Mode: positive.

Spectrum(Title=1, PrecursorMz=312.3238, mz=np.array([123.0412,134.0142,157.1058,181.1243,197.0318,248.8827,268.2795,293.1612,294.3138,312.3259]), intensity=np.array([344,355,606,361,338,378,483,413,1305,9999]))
Ion formula probably C20H42NO+. A better scan would help confirm this. Retention time: 6.3 min.

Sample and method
Source: Bacillus subtilis
Instrument: maXis
Strain: EA-CB0015
Genotype: morphotype S
Dataset: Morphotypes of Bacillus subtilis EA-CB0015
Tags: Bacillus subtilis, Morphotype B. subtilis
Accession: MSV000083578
